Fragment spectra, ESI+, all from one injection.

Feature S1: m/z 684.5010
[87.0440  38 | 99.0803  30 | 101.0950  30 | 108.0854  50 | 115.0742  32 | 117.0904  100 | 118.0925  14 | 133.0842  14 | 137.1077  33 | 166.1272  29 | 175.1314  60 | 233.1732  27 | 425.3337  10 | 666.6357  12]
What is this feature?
By mass alone: 117.0904 C6H13O2+, 99.0803 C6H11O+, 87.0440 C4H7O2+. Elutes at 8.9 min.

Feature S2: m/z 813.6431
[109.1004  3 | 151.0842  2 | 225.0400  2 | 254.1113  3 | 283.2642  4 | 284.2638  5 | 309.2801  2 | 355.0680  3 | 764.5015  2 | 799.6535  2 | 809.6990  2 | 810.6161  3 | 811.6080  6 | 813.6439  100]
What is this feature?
By mass alone: 109.1004 C8H13+. Elutes at 9.2 min.

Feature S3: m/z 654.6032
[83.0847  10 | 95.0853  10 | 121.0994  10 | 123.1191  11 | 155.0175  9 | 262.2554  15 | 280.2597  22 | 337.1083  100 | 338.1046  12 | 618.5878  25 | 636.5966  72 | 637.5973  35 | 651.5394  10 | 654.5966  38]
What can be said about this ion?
Ion formula probably C40H80NO5+. Elutes at 9.3 min.

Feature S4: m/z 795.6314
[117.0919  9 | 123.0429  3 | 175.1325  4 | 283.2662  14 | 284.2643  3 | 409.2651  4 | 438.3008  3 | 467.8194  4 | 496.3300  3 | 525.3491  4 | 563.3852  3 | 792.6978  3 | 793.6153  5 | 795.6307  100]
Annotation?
No annotation. Elutes at 9.4 min.

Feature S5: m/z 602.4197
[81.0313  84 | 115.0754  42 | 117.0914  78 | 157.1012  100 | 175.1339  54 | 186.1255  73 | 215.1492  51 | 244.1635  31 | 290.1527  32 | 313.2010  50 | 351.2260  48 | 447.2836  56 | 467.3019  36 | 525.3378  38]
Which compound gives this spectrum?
By mass alone: 157.1012 C12H13+, 115.0754 C6H11O2+. Elutes at 9.4 min.

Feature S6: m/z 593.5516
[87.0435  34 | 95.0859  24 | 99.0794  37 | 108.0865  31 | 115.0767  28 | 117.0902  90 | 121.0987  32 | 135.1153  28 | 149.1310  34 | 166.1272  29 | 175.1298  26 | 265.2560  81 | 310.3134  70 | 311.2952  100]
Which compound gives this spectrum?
The ion is C38H73O4+. This scan alone may not settle the call. Some main peaks are unassigned, so the spectrum may be mixed. Elutes at 9.5 min.

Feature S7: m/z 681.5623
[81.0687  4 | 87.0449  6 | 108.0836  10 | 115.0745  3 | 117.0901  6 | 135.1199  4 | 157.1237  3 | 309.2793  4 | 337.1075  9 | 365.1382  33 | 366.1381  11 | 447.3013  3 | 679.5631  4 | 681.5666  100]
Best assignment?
No annotation. Elutes at 9.5 min.

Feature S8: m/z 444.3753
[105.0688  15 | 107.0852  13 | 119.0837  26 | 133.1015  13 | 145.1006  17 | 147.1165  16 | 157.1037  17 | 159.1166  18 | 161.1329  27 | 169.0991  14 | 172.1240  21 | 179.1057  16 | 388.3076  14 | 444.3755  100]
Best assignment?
By mass alone: 159.1166 C12H15+, 147.1165 C11H15+, 145.1006 C11H13+, 107.0852 C8H11+. Elutes at 9.7 min.

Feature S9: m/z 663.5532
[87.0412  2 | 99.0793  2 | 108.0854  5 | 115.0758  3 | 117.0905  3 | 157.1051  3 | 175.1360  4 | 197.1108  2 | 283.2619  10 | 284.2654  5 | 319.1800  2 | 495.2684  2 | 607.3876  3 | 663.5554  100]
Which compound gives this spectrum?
By mass alone: 117.0905 C6H13O2+. Elutes at 9.8 min.

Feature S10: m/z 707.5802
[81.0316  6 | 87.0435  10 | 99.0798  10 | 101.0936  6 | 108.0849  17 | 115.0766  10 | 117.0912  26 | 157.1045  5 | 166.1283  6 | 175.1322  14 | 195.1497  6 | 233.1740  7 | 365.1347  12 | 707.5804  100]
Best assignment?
By mass alone: 99.0798 C6H11O+, 87.0435 C4H7O2+. Elutes at 9.9 min.

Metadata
Sample origin: Homo sapiens
Instrument: maXis
Study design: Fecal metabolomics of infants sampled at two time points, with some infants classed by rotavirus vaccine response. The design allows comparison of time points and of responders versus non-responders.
Recent antibiotic use: <1 week
Material: stool
Extract: ethanol extraction
Project: CMI - UVA Fecal Metabolomics 10.11.2018
Tags: CMI, GNPS, Fecal, Metabolomics
